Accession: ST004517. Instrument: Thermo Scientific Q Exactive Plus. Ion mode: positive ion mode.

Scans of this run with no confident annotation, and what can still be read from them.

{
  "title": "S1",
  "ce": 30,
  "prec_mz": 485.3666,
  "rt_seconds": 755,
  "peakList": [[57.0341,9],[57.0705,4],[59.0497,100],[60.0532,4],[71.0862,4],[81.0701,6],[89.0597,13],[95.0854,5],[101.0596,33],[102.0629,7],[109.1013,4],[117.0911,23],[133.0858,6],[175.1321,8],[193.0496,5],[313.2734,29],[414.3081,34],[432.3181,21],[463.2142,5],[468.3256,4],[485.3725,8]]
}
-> C27H50NO6+; most likely C27H46O6 as [M+NH4]+. No structure assigned. Class: Steroids and steroid derivatives. What was isolated is the M+1 isotope of that ion. Estimated probability 0.91. The spectrum may be mixed.

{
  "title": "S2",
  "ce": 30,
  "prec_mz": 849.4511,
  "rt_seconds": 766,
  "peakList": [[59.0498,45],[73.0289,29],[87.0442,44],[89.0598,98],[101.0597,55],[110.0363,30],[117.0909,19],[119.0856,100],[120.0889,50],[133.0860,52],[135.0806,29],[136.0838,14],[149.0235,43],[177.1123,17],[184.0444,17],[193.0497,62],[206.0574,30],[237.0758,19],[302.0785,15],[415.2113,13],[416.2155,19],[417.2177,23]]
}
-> By mass alone: 135.0806 C9H11O+, 119.0856 C9H11+, 117.0909 C6H13O2+, 101.0597 C5H9O2+, 89.0598 C4H9O2+, 87.0442 C4H7O2+, 73.0289 C3H5O2+, 59.0498 C3H7O+. Often a marker: 89.0598 (polyethylene glycol unit); isomers are possible. No formula scored well. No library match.

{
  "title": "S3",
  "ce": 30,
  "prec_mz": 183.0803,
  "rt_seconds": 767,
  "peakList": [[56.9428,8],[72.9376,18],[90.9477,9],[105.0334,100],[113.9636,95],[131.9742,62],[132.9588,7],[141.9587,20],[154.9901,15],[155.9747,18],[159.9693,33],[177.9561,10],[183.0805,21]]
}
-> [M+H]+ of C13H10O, probably Benzophenone, O=C(c1ccccc1)c1ccccc1. Much of the strong signal is not assigned to this ion. The spectrum may be mixed.

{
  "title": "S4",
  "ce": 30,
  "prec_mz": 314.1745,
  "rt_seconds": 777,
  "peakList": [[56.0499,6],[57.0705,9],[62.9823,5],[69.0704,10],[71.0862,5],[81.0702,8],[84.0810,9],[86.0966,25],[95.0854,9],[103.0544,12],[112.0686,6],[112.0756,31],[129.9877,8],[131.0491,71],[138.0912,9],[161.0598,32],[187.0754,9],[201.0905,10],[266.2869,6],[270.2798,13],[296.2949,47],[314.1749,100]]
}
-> Tentative composition C19H24NO3+. Estimated probability 0.79.
Annotated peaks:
m/z 56.0499 C3H6N+
m/z 57.0705 C4H9+
m/z 69.0704 C5H9+
m/z 71.0862 C5H11+
m/z 81.0702 C6H9+
m/z 84.0810 C5H10N+
m/z 86.0966 C5H12N+
m/z 95.0854 C7H11+
m/z 103.0544 C8H7+
m/z 112.0756 C6H10NO+
m/z 131.0491 C9H7O+
m/z 138.0912 C8H12NO+
m/z 161.0598 C10H9O2+
m/z 187.0754 C12H11O2+
m/z 201.0905 C13H13O2+
m/z 314.1749 C19H24NO3+ (precursor)

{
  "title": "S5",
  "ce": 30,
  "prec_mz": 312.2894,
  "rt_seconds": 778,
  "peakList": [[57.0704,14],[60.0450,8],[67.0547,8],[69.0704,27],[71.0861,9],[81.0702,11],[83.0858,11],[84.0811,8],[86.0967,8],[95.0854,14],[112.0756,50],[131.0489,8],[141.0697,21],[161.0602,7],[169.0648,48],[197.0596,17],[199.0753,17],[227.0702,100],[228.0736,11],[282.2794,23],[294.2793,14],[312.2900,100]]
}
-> C19H38NO2+; most likely C19H37NO2 as [M+H]+. No structure assigned. The spectrum may be mixed.

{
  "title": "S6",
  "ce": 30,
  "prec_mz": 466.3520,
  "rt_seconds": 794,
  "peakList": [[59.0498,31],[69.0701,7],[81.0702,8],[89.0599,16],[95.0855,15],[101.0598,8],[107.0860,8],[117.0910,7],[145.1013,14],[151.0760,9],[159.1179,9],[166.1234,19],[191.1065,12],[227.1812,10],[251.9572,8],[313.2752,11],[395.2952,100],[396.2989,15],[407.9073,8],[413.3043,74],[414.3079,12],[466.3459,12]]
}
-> Tentative composition C27H48NO5+. Estimated probability 0.80.
Annotated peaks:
m/z 59.0498 C3H7O+
m/z 69.0701 C5H9+
m/z 81.0702 C6H9+
m/z 95.0855 C7H11+
m/z 101.0598 C5H9O2+
m/z 107.0860 C8H11+
m/z 117.0910 C6H13O2+
m/z 145.1013 C11H13+
m/z 151.0760 C9H11O2+
m/z 166.1234 C10H16NO+
m/z 191.1065 C12H15O2+
m/z 313.2752 C22H35N+•
m/z 395.2952 C27H39O2+
m/z 413.3043 C27H41O3+
Ranked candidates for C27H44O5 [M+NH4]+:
C=CCC(CC(C)C1CCC2C3C(O)CC4CC(O)CCC4(C)C3CC(O)C12C)C(=O)O (6%)
CC(=CCCC(C)C1CCC2C3C(O)CC4CC(O)CCC4(C)C3CC(O)C12C)C(=O)O (6%)
C=CCC1C(O)C2C(CC(O)C3(C)C(C(C)CCC(=O)O)CCC23)C2(C)CCC(O)CC12 (6%)
CC(CCCC(C)(C)O)C1CCC2C(=CC3OOCC4=C3CC(O)CC4O)CCCC21C (3%)
something else (79%)

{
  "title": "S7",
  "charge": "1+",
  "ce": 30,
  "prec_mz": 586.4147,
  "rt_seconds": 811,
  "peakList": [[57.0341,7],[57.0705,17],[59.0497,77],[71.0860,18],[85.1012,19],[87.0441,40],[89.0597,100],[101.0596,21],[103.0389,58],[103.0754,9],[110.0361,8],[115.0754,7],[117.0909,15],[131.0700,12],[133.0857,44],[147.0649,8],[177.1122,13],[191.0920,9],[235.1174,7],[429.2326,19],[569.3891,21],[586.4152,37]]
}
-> Tentatively CCCCCCCCCCOCCOCCOCCOCCOCCOCCOCCOCCOCC(=O)O or a related isomer (C28H56O11, [M+NH4]+). Class: Carboxylic acids and derivatives. Estimated probability 0.66.
Annotated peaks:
m/z 57.0341 C3H5O+
m/z 57.0705 C4H9+
m/z 59.0497 C3H7O+
m/z 71.0860 C5H11+
m/z 85.1012 C6H13+
m/z 87.0441 C4H7O2+
m/z 89.0597 C4H9O2+
m/z 101.0596 C5H9O2+
m/z 103.0389 C4H7O3+
m/z 103.0754 C5H11O2+
m/z 115.0754 C6H11O2+
m/z 117.0909 C6H13O2+
m/z 131.0700 C6H11O3+
m/z 147.0649 C6H11O4+
m/z 177.1122 C8H17O4+
m/z 191.0920 C8H15O5+
m/z 235.1174 C10H19O6+
m/z 429.2326 C18H37O11+
m/z 569.3891 C28H57O11+
m/z 586.4152 C28H60NO11+ (precursor)
Ranked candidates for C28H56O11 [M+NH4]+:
CCCCCCCCCCOCCOCCOCCOCCOCCOCCOCCOCCOCC(=O)O (66%)
something else (34%)

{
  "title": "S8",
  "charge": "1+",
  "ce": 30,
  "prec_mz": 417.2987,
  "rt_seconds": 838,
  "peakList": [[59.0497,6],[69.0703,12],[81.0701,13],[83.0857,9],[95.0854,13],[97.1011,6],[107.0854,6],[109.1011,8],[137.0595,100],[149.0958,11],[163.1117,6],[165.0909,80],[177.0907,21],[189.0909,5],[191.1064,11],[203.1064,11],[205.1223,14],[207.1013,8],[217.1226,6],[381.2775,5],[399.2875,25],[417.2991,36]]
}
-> Tentative composition C26H41O4+. Estimated probability 0.76.
Annotated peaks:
m/z 59.0497 C3H7O+
m/z 69.0703 C5H9+
m/z 81.0701 C6H9+
m/z 83.0857 C6H11+
m/z 95.0854 C7H11+
m/z 97.1011 C7H13+
m/z 107.0854 C8H11+
m/z 109.1011 C8H13+
m/z 137.0595 C8H9O2+
m/z 149.0958 C10H13O+
m/z 163.1117 C11H15O+
m/z 165.0909 C10H13O2+
m/z 177.0907 C11H13O2+
m/z 189.0909 C12H13O2+
m/z 191.1064 C12H15O2+
m/z 203.1064 C13H15O2+
m/z 205.1223 C13H17O2+
m/z 207.1013 C12H15O3+
m/z 217.1226 C14H17O2+
m/z 381.2775 C26H37O2+
m/z 417.2991 C26H41O4+ (precursor)

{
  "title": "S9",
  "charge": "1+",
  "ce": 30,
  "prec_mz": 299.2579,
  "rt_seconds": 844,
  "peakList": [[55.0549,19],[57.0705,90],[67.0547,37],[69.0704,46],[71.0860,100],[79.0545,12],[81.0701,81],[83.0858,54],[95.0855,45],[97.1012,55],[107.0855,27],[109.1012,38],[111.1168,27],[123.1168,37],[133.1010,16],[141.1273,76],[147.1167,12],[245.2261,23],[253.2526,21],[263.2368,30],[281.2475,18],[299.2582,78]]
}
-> C18H35O3+; most likely C18H34O3 as [M+H]+. No structure assigned. Class: Fatty Acyls. Estimated probability 0.83.
Annotated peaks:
m/z 55.0549 C4H7+
m/z 57.0705 C4H9+
m/z 67.0547 C5H7+
m/z 69.0704 C5H9+
m/z 71.0860 C5H11+
m/z 79.0545 C6H7+
m/z 81.0701 C6H9+
m/z 83.0858 C6H11+
m/z 95.0855 C7H11+
m/z 97.1012 C7H13+
m/z 107.0855 C8H11+
m/z 109.1012 C8H13+
m/z 111.1168 C8H15+
m/z 123.1168 C9H15+
m/z 141.1273 C9H17O+
m/z 147.1167 C11H15+
m/z 245.2261 C18H29+
m/z 253.2526 C17H33O+
m/z 263.2368 C18H31O+
m/z 281.2475 C18H33O2+
m/z 299.2582 C18H35O3+ (precursor)
Ranked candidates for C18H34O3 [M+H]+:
9-Oxooctadecanoic acid, CCCCCCCCCC(=O)CCCCCCCC(=O)O (30%)
10-Oxooctadecanoic acid, CCCCCCCCC(=O)CCCCCCCCC(=O)O (5%)
FA 18:1+1O, CCCCCCCCC1OC1CCCCCCCC(=O)O (4%)
something else (61%)

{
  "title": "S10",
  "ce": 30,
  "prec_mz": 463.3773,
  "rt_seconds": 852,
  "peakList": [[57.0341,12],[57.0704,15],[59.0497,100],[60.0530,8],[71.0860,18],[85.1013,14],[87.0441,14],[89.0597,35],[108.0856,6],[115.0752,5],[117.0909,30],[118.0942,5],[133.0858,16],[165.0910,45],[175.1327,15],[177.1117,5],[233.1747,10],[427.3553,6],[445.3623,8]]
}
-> Tentative composition C29H51O4+. Estimated probability 0.55. The spectrum may be mixed.
Annotated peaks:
m/z 57.0341 C3H5O+
m/z 57.0704 C4H9+
m/z 59.0497 C3H7O+
m/z 71.0860 C5H11+
m/z 85.1013 C6H13+
m/z 87.0441 C4H7O2+
m/z 115.0752 C6H11O2+
m/z 117.0909 C6H13O2+
m/z 165.0910 C10H13O2+
m/z 175.1327 C9H19O3+
m/z 233.1747 C12H25O4+

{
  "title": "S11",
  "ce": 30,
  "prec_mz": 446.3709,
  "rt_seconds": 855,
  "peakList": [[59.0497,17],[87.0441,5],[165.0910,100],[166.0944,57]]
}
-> C29H49O3+; most likely C29H48O3 as [M+H]+. No structure assigned. Class: Prenol lipids. What was isolated is the M+1 isotope of that ion. Estimated probability 0.85.

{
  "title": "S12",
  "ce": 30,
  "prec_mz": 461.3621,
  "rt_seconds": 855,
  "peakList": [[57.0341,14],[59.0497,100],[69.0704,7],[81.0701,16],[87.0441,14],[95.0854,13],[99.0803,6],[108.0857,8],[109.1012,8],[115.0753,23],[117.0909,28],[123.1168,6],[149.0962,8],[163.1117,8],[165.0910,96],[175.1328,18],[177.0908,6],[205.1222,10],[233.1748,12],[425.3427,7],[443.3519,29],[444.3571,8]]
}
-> Tentative composition C29H49O4+. The call may need more than this one scan. Estimated probability 0.84.
Annotated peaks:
m/z 57.0341 C3H5O+
m/z 59.0497 C3H7O+
m/z 69.0704 C5H9+
m/z 81.0701 C6H9+
m/z 87.0441 C4H7O2+
m/z 95.0854 C7H11+
m/z 99.0803 C6H11O+
m/z 109.1012 C8H13+
m/z 115.0753 C6H11O2+
m/z 117.0909 C6H13O2+
m/z 123.1168 C9H15+
m/z 149.0962 C10H13O+
m/z 163.1117 C11H15O+
m/z 165.0910 C10H13O2+
m/z 175.1328 C9H19O3+
m/z 177.0908 C11H13O2+
m/z 205.1222 C13H17O2+
m/z 233.1748 C12H25O4+
m/z 425.3427 C29H45O2+
m/z 443.3519 C29H47O3+

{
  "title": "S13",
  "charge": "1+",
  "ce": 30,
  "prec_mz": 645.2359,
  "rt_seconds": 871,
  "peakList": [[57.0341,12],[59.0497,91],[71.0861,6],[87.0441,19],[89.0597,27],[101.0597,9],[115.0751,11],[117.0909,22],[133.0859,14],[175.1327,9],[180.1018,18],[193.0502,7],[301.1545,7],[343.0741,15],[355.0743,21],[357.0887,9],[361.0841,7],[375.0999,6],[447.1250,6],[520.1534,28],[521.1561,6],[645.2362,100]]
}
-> By mass alone: 117.0909 C6H13O2+, 115.0751 C6H11O2+, 101.0597 C5H9O2+, 89.0597 C4H9O2+, 87.0441 C4H7O2+, 71.0861 C5H11+, 59.0497 C3H7O+, 57.0341 C3H5O+. Often a marker: 89.0597 (polyethylene glycol unit); isomers are possible. No formula scored well. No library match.

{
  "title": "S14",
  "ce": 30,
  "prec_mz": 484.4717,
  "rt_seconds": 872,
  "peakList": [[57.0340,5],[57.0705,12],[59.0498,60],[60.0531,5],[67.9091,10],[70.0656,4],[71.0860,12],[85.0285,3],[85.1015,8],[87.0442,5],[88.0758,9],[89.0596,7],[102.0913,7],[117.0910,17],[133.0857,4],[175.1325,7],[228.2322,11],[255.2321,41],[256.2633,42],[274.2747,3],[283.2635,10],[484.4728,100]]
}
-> Tentative composition C30H62NO3+. Estimated probability 0.66. The spectrum may be mixed.
Annotated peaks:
m/z 57.0340 C3H5O+
m/z 57.0705 C4H9+
m/z 59.0498 C3H7O+
m/z 70.0656 C4H8N+
m/z 71.0860 C5H11+
m/z 85.0285 C4H5O2+
m/z 85.1015 C6H13+
m/z 87.0442 C4H7O2+
m/z 88.0758 C4H10NO+
m/z 102.0913 C5H12NO+
m/z 117.0910 C6H13O2+
m/z 175.1325 C9H19O3+
m/z 228.2322 C14H30NO+
m/z 255.2321 C16H31O2+
m/z 256.2633 C16H34NO+
m/z 274.2747 C16H36NO2+
m/z 283.2635 C18H35O2+
m/z 484.4728 C30H62NO3+ (precursor)

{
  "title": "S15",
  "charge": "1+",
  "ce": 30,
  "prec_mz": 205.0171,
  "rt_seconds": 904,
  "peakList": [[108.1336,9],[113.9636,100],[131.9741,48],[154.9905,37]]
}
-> Likely inorganic or metal-containing ion. Estimated probability 0.80.
